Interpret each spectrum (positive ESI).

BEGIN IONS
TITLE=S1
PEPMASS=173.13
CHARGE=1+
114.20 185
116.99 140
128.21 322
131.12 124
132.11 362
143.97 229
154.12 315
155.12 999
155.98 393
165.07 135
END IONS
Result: Tentative composition C8H17N2O2+. This spectrum alone may not be enough to confirm it. The spectrum may be mixed. Observed at 12.2 min. CE 35.

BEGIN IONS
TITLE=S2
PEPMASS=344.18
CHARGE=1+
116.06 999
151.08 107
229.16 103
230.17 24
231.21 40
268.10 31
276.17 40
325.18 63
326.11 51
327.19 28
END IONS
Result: Tentative composition C15H26N3O6+. This spectrum alone may not be enough to confirm it. Observed at 14.6 min. CE 35.
Structure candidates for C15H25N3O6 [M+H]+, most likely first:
- Ile-Pro-Asp, CCC(C)C(N)C(=O)N1CCCC1C(=O)NC(CC(=O)O)C(=O)O 0.09
- Leu-Pro-Asp, CC(C)CC(N)C(=O)N1CCCC1C(=O)NC(CC(=O)O)C(=O)O 0.07
- none of these 0.84

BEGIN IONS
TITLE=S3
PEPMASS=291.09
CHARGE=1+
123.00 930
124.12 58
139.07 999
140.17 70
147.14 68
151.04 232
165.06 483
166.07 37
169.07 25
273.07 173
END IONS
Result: Tentative composition C15H15O6+. This spectrum alone may not be enough to confirm it. The spectrum may be mixed. Observed at 18.7 min. CE 35.

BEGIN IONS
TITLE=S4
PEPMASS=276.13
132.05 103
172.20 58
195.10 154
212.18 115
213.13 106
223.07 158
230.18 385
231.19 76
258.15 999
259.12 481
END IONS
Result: Tentative composition C12H22NO4S+. This spectrum alone may not be enough to confirm it. Observed at 19.9 min. CE 35.

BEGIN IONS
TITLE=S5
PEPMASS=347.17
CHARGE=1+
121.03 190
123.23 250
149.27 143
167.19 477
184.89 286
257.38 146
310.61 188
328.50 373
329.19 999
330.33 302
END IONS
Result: Tentative composition C16H27O8+. This spectrum alone may not be enough to confirm it. Observed at 20.1 min. CE 35.

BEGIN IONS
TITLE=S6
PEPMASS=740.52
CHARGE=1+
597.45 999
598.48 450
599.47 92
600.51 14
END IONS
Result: Tentative composition C41H75NO8P+. This spectrum alone may not be enough to confirm it. Observed at 37.9 min. CE 35.

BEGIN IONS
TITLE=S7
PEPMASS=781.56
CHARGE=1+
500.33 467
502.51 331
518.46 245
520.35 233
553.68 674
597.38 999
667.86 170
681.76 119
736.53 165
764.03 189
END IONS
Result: Tentative composition C48H77O8+. This spectrum alone may not be enough to confirm it. Observed at 39.1 min. CE 35.

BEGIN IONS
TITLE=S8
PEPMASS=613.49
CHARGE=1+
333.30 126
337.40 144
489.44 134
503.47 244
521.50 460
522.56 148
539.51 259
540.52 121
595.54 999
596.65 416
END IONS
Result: Tentative composition C39H65O5+. This spectrum alone may not be enough to confirm it. Observed at 55.0 min. CE 35.

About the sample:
Organism listed for the study: Glycine max
Mass spectrometer: LTQ-FT (Thermo Fisher Scientific)
Run details: organism: Glycine max; tissue: green seed; cultivar: Tanbakuro
Title: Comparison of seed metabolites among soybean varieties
